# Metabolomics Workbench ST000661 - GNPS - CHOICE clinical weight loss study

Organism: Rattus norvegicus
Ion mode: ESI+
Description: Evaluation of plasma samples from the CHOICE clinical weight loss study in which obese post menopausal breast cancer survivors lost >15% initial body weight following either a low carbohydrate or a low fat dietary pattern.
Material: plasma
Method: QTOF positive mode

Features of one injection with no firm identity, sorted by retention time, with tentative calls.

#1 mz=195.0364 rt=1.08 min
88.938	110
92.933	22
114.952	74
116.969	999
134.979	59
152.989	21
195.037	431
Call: Reads as inorganic or metal-containing ion. (p = 0.80)

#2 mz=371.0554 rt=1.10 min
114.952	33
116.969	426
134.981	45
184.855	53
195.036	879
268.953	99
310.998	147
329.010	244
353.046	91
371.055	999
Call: Reads as metal adduct ion. (p = 0.78)

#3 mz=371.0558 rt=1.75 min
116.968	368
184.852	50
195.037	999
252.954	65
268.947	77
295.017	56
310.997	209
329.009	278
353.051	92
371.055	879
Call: Reads as metal adduct ion. (p = 0.78)

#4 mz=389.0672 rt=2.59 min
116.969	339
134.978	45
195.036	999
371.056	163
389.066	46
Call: Possibly a dimer of the ion at 195.036. Mass differences fit H2O to 371.056.

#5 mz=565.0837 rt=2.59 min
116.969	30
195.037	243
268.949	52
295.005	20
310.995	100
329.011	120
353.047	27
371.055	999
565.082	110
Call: Ranked ion formulas (unconfirmed): C16H27N2O16P2+, score 0.13.

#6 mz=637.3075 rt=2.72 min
337.025	50
393.089	53	C15H23O8P2+
469.119	31	C21H27O8P2+
525.183	174	C25H35O8P2+
581.246	552	C29H43O8P2+ loss of C4H8
637.309	999	C33H51O8P2+ precursor
Call: Tentative composition C33H51O8P2+. This ion alone may not settle the call. (p = 0.68)

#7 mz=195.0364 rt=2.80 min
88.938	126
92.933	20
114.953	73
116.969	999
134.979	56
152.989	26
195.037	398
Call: Reads as inorganic or metal-containing ion. (p = 0.80)

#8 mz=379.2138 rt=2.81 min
71.086	69	C5H11+
101.064	103
143.153	111
148.900	100
149.024	999	C8H5O3+
149.045	75	C5H9O5+
258.970	99
296.171	71
319.193	221	C19H27O4+ loss of C2H4O2
379.211	120	C21H31O6+ precursor
Call: Tentative composition C21H31O6+. (p = 0.72)
